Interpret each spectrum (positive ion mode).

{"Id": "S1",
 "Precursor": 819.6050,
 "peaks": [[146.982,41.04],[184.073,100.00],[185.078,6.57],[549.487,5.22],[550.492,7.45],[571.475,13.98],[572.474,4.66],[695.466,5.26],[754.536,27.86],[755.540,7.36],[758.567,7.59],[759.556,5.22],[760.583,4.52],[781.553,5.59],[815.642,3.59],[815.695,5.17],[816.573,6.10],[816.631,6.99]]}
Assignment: Probably PC O-40:7, C48H84NO7P, as [M+H]+. What was isolated is the M+1 isotope of that ion. (p = 0.82). RT = 16.6 min

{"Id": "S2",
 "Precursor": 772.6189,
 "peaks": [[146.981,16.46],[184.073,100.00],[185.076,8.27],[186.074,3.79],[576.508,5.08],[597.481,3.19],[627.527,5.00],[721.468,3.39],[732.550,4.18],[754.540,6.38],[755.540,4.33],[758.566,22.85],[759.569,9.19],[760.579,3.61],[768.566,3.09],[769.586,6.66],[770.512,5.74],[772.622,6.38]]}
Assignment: Ion formula probably C44H87NO7P+. Class: Glycerophospholipids. (p = 0.62). RT = 16.7 min.
Assigned peaks: m/z 576.508 C33H71NO4P+; m/z 772.622 precursor

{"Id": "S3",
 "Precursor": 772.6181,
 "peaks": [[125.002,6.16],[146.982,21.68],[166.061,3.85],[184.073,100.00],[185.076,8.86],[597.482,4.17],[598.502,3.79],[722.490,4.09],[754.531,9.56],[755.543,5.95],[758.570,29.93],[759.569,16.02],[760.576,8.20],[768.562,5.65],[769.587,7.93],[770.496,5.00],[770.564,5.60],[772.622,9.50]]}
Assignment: Ion formula probably C44H87NO7P+. (p = 0.62). RT = 16.7 min.
Assigned peaks: m/z 597.482 C32H70O7P+; m/z 772.622 precursor

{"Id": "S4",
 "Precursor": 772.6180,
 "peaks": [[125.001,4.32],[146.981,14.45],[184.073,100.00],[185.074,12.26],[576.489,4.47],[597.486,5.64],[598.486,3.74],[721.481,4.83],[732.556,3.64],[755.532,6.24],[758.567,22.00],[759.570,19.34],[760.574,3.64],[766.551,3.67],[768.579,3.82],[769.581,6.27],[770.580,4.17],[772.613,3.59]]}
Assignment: Ion formula probably C44H87NO7P+. Class: Glycerophospholipids. (p = 0.62). RT = 16.8 min.
Assigned peaks: m/z 597.486 C32H70O7P+; m/z 772.613 precursor

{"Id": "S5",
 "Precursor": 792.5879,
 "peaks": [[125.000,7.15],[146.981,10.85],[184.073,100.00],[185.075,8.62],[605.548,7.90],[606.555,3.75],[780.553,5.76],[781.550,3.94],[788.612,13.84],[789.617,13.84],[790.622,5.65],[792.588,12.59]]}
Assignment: C46H83NO7P+; most likely C46H82NO7P as [M+H]+. No structure assigned. Class: Glycerophospholipids. (p = 0.85). RT = 16.8 min.
Assigned peaks: m/z 605.548 C39H73O4+; m/z 792.588 precursor

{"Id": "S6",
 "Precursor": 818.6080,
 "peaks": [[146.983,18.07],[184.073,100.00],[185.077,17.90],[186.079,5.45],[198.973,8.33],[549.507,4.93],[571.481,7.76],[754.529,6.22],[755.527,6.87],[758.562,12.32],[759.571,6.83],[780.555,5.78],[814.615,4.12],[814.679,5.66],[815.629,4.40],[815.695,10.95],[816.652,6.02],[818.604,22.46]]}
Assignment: C48H85NO7P+; most likely C48H84NO7P as [M+H]+. No structure assigned. Class: Glycerophospholipids. (p = 0.73). RT = 16.8 min.
Assigned peaks: m/z 549.507 C39H65O+; m/z 571.481 C34H68O4P+; m/z 759.571 C46H80O6P+ (loss of C2H5NO); m/z 818.604 precursor

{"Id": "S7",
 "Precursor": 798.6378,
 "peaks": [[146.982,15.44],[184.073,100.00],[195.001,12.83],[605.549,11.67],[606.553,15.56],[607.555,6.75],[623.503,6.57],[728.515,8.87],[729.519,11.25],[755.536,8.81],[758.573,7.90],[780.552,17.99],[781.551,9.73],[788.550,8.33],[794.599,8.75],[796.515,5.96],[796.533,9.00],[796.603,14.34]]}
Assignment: C46H89NO7P+; most likely C46H88NO7P as [M+H]+. No structure assigned. A better scan would help confirm this. (p = 0.71). RT = 16.9 min.
Assigned peaks: m/z 605.549 C39H73O4+; m/z 606.553 C35H77NO4P+; m/z 623.503 C34H72O7P+

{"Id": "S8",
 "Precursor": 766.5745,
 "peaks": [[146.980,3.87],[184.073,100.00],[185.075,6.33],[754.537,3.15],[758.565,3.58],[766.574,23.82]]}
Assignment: Ion formula probably C44H81NO7P+. Class: Glycerophospholipids. (p = 0.87). RT = 16.9 min

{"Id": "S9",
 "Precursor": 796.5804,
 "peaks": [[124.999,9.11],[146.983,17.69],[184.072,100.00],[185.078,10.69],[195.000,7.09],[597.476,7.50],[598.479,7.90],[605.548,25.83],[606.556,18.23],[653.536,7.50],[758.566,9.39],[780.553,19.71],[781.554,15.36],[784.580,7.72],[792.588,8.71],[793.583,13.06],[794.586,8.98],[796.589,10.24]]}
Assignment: C45H83NO8P+; most likely C45H82NO8P as [M+H]+. No structure assigned. (p = 0.78). RT = 16.9 min.
Assigned peaks: m/z 605.548 C39H73O4+; m/z 758.566 C42H81NO8P+ (loss of C3H2); m/z 780.553 C44H79NO8P+ (loss of CH4)

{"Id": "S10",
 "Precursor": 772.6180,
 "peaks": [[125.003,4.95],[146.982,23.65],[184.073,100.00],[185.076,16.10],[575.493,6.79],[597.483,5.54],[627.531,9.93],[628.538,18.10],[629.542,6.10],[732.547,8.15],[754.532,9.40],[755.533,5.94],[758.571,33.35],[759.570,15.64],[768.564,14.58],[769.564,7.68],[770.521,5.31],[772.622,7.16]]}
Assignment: C44H87NO7P+; most likely C44H86NO7P as [M+H]+. No structure assigned. A better scan would help confirm this. (p = 0.72). RT = 16.9 min.
Assigned peaks: m/z 597.483 C32H70O7P+; m/z 627.531 C41H71O4+; m/z 628.538 C37H75NO4P+; m/z 772.622 precursor

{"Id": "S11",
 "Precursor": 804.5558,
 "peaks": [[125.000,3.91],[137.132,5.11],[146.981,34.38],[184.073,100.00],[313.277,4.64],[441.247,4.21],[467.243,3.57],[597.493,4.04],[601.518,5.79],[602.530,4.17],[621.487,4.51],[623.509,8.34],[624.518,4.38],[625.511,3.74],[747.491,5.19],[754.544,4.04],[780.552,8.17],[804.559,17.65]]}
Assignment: Probably PC 38:7, C46H78NO8P, as [M+H]+. (p = 0.88). RT = 16.9 min.
Assigned peaks: m/z 137.132 C10H17+; m/z 601.518 C39H69O4+; m/z 747.491 C43H72O8P+ (loss of C3H7N); m/z 804.559 precursor

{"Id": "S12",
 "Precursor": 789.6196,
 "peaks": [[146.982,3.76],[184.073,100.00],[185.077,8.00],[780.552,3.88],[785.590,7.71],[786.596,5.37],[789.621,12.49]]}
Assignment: Tentatively the lipid PC 36:1 (C44H86NO8P, [M+H]+). What was isolated is the M+1 isotope of that ion. (p = 0.56). RT = 17.0 min

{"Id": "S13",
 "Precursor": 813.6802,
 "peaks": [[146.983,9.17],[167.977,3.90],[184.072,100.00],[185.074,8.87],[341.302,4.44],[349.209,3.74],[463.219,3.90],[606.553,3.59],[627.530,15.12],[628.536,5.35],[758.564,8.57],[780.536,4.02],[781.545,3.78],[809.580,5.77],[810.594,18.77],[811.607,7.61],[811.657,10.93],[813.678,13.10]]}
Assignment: C47H94N2O6P+; most likely C47H93N2O6P as [M+H]+. No structure assigned. Class: Sphingolipids. (p = 0.89). RT = 17.0 min.
Assigned peaks: m/z 341.302 C21H41O3+; m/z 813.678 precursor

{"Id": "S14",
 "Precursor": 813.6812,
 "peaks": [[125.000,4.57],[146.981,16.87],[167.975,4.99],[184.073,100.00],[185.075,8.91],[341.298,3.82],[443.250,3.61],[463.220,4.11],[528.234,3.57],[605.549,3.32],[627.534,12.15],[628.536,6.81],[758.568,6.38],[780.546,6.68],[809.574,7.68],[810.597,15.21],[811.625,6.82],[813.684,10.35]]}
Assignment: C47H94N2O6P+; most likely C47H93N2O6P as [M+H]+. No structure assigned. (p = 0.87). RT = 17.1 min

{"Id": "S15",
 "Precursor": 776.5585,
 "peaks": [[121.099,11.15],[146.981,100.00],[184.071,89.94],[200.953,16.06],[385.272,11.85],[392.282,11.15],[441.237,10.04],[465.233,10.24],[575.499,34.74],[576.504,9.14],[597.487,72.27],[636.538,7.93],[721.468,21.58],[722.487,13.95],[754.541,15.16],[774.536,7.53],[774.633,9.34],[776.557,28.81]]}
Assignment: Ion formula probably C45H79NO7P+. A better scan would help confirm this. RT = 17.1 min

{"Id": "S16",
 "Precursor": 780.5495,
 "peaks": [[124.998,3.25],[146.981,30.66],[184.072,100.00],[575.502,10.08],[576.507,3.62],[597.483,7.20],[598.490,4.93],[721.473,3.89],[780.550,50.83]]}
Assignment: Ion formula probably C42H80NNaO8P+. (p = 0.62). RT = 17.1 min

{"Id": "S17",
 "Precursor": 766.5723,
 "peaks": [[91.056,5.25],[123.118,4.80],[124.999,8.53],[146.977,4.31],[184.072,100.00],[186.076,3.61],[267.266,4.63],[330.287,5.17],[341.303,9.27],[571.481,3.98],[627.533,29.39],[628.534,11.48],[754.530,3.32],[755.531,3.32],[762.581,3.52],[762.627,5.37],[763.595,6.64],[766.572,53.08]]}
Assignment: Ion formula probably C44H81NO7P+. (p = 0.89). RT = 17.2 min.
Assigned peaks: m/z 267.266 C18H35O+; m/z 341.303 C21H41O3+; m/z 627.533 C41H71O4+; m/z 766.572 precursor

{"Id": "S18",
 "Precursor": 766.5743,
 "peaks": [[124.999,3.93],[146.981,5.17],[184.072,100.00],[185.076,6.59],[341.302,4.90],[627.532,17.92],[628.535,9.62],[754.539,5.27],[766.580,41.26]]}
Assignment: Ion formula probably C44H81NO7P+. Class: Glycerophospholipids. (p = 0.87). RT = 17.2 min.
Assigned peaks: m/z 341.302 C21H41O3+; m/z 627.532 C41H71O4+; m/z 766.580 precursor

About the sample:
Source: Homo sapiens
Mass spectrometer: maXis
Extract: ethyl acetate:methanol:water 2:2:1
Material: lung tissue
Clinical group: cystic fibrosis
Study: Cystic Fibrosis Human lung tissue
